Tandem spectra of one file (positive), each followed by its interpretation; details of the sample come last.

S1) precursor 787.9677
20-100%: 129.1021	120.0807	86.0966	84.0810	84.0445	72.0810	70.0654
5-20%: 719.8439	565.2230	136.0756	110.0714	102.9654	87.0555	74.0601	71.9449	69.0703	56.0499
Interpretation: Small ions: 120.0807 C8H10N+, 110.0714 C5H8N3+, 87.0555 C3H7N2O+, 86.0966 C5H12N+, 84.0810 C5H10N+, 84.0445 C4H6NO+, 74.0601 C3H8NO+, 72.0810 C4H10N+, 70.0654 C4H8N+, 69.0703 C5H9+, 56.0499 C3H6N+. No confident formula. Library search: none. RT 256 s.

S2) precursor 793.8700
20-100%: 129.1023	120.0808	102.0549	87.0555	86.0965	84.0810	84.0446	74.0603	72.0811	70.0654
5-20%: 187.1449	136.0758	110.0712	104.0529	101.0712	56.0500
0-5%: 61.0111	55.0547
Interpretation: Small ions: 136.0758 C8H10NO+, 129.1023 C6H13N2O+, 120.0808 C8H10N+, 110.0712 C5H8N3+, 102.0549 C4H8NO2+, 101.0712 C4H9N2O+, 87.0555 C3H7N2O+, 86.0965 C5H12N+, 84.0810 C5H10N+, 84.0446 C4H6NO+, 74.0603 C3H8NO+, 72.0811 C4H10N+, 70.0654 C4H8N+, 56.0500 C3H6N+. No confident formula. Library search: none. RT 273 s.

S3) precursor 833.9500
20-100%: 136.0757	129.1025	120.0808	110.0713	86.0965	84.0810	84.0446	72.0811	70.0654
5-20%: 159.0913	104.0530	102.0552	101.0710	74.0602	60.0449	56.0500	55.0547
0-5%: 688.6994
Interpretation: Small ions: 159.0913 C10H11N2+, 129.1025 C6H13N2O+, 120.0808 C8H10N+, 110.0713 C5H8N3+, 102.0552 C4H8NO2+, 101.0710 C4H9N2O+, 86.0965 C5H12N+, 84.0810 C5H10N+, 84.0446 C4H6NO+, 74.0602 C3H8NO+, 72.0811 C4H10N+, 70.0654 C4H8N+, 60.0449 C2H6NO+, 56.0500 C3H6N+, 55.0547 C4H7+. No confident formula. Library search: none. RT 339 s.

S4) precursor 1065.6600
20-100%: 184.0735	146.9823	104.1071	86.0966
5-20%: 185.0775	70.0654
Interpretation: Small ions: 104.1071 C5H14NO+, 86.0966 C5H12N+, 70.0654 C4H8N+. No confident formula. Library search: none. RT 362 s.

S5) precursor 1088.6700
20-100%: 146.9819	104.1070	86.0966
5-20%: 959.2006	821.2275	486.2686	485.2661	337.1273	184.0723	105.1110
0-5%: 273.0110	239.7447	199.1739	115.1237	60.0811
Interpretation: Small ions: 104.1070 C5H14NO+, 86.0966 C5H12N+. No confident formula. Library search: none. RT 382 s.

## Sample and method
Source: Mus musculus
Instrument: Q Exactive
Study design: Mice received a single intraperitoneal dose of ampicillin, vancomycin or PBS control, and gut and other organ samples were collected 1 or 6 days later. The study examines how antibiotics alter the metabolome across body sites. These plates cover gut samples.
Extract: methanol-water (1:1)
Material: duodenum
Method: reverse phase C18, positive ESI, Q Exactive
Study: ABX 3D Mouse Plates 1-16
Repository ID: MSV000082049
